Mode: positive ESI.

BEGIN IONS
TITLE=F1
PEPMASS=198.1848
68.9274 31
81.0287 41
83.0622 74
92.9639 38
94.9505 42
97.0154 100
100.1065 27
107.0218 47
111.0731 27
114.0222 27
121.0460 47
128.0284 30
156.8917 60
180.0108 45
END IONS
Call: Best ion formula, uncertain: C12H24NO+. Some main peaks are unassigned, so the spectrum may be mixed. Elutes at 496 s. CE 35.

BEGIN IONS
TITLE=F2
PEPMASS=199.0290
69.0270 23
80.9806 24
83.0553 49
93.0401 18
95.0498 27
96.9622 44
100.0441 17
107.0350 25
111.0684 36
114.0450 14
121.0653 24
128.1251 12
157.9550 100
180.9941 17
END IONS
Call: Small ions: 121.0653 C8H9O+, 95.0498 C6H7O+. Elutes at 499 s. CE 35.

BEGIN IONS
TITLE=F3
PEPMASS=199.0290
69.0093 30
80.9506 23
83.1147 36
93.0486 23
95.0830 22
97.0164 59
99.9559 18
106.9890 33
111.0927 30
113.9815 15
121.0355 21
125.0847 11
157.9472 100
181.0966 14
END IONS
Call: No annotation. Elutes at 501 s. CE 35.

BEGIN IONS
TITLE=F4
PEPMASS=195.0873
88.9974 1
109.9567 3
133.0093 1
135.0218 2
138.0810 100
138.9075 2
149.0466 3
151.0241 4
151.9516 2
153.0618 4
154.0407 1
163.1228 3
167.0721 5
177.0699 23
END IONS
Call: Best ion formula, uncertain: C8H11N4O2+. A better scan would help confirm this. Some main peaks are unassigned, so the spectrum may be mixed. Elutes at 501 s. CE 35.

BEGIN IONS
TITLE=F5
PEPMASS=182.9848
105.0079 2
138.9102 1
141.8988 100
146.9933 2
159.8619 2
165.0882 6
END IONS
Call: Reads as inorganic or metal-containing ion. Estimated probability 0.65. Elutes at 505 s. CE 35.

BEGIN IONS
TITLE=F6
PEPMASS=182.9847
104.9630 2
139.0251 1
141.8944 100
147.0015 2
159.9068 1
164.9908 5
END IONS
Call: Reads as inorganic or metal-containing ion. Estimated probability 0.65. Elutes at 511 s. CE 35.

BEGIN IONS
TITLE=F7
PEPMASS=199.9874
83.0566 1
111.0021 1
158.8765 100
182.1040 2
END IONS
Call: Reads as inorganic or metal-containing ion. A better scan would help confirm this. Estimated probability 0.78. The spectrum may be mixed. Elutes at 515 s. CE 35.

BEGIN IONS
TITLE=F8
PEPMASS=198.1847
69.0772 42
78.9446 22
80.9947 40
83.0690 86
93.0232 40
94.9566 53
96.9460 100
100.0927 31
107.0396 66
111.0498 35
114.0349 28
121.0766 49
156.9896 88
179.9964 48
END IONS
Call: Best ion formula, uncertain: C12H24NO+. A better scan would help confirm this. Some main peaks are unassigned, so the spectrum may be mixed. Elutes at 517 s. CE 35.

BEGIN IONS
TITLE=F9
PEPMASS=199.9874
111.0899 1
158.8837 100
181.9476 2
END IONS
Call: Reads as inorganic or metal-containing ion. A better scan would help confirm this. Estimated probability 0.78. Elutes at 517 s. CE 35.

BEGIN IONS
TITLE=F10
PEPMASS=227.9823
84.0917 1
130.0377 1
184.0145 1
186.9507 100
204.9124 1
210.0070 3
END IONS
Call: Reads as inorganic or metal-containing ion. Estimated probability 0.65. Elutes at 518 s. CE 35.

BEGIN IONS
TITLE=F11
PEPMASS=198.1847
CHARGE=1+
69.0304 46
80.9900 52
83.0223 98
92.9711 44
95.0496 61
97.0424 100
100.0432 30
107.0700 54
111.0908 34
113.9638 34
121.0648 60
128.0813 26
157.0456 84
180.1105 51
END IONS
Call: Best ion formula, uncertain: C12H24NO+. A better scan would help confirm this. Some main peaks are unassigned, so the spectrum may be mixed. The spectrum may be mixed. Elutes at 519 s. CE 35.

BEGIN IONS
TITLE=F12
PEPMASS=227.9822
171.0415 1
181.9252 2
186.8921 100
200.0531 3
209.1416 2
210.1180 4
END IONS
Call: Reads as inorganic or metal-containing ion. A better scan would help confirm this. Estimated probability 0.78. Elutes at 520 s. CE 35.

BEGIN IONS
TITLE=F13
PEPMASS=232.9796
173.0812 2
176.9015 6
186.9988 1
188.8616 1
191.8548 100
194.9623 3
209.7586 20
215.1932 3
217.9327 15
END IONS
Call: Reads as inorganic or metal-containing ion. Estimated probability 0.80. Elutes at 520 s. CE 35.

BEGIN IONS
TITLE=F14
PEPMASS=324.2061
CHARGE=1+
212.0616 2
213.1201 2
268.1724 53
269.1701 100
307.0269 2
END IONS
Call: Best ion formula, uncertain: C20H26N3O+. A better scan would help confirm this. Some main peaks are unassigned, so the spectrum may be mixed. Elutes at 524 s. CE 35.

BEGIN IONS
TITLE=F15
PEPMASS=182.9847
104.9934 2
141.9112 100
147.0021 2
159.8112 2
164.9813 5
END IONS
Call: Reads as inorganic or metal-containing ion. Estimated probability 0.65. The spectrum may be mixed. Elutes at 531 s. CE 35.

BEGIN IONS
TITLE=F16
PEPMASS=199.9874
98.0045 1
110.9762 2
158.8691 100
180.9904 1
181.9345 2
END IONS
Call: Reads as inorganic or metal-containing ion. Estimated probability 0.65. Elutes at 538 s. CE 35.

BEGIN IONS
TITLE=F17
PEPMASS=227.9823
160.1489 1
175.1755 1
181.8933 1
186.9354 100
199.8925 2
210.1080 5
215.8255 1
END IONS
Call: Reads as inorganic or metal-containing ion. Estimated probability 0.65. Elutes at 541 s. CE 35.

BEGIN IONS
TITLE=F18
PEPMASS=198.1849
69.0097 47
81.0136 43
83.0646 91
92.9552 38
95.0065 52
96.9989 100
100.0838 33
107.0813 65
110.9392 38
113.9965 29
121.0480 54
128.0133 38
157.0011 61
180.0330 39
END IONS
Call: Best ion formula, uncertain: C12H24NO+. A better scan would help confirm this. Some main peaks are unassigned, so the spectrum may be mixed. Elutes at 543 s. CE 35.

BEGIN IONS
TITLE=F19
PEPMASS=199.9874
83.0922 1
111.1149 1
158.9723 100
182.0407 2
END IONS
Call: Reads as inorganic or metal-containing ion. A better scan would help confirm this. Estimated probability 0.78. The spectrum may be mixed. Elutes at 543 s. CE 35.

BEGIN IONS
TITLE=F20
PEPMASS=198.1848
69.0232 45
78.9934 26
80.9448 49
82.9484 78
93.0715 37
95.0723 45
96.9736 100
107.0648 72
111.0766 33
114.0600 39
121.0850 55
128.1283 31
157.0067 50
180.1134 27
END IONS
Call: Best ion formula, uncertain: C12H24NO+. Some main peaks are unassigned, so the spectrum may be mixed. Elutes at 548 s. CE 35.

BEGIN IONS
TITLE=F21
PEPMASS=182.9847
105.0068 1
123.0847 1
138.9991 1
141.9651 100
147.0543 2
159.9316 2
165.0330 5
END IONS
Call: Reads as inorganic or metal-containing ion. Estimated probability 0.65. Elutes at 550 s. CE 35.

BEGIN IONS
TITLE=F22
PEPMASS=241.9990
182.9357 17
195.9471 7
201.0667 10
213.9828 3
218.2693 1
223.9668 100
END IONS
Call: Reads as inorganic or metal-containing ion. Estimated probability 0.65. Elutes at 555 s. CE 35.

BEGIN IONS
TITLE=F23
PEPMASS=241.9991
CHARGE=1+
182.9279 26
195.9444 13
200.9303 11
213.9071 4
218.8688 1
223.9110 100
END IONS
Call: Reads as inorganic or metal-containing ion. Estimated probability 0.65. Elutes at 557 s. CE 35.

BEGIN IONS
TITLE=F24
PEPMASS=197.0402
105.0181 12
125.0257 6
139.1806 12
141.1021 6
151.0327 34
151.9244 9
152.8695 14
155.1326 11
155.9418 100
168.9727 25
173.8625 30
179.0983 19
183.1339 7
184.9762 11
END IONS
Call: Small ions: 105.0181 C3H5O4+. Elutes at 559 s. CE 35.

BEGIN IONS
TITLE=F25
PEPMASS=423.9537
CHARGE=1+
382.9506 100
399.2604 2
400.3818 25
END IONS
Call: Reads as inorganic or metal-containing ion. A better scan would help confirm this. Estimated probability 0.78. Elutes at 560 s. CE 35.

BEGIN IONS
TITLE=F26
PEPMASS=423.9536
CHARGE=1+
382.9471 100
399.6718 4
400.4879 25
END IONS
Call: Reads as inorganic or metal-containing ion. A better scan would help confirm this. Estimated probability 0.78. Elutes at 561 s. CE 35.

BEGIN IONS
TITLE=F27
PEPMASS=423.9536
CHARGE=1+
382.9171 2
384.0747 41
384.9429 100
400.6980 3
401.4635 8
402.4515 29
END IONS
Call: Reads as inorganic or metal-containing ion. A better scan would help confirm this. Estimated probability 0.78. Elutes at 562 s. CE 35.

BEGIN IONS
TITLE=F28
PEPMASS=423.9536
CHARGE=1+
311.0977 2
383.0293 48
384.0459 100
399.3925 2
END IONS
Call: Reads as inorganic or metal-containing ion. A better scan would help confirm this. Estimated probability 0.78. Elutes at 562 s. CE 35.

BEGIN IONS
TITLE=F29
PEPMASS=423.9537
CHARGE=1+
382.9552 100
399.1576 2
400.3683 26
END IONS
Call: Reads as inorganic or metal-containing ion. A better scan would help confirm this. Estimated probability 0.78. Elutes at 563 s. CE 35.

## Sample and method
Listed for the study as a whole: Petroselinum crispum, blank sample
Instrument: LTQ-FT (Thermo Fisher Scientific)
Run details: tissue: root; cultivar: Paramount; organism: Petroselinum crispum; treatment: cultivation shelf grown
Project: LC-MS analysis of parsley
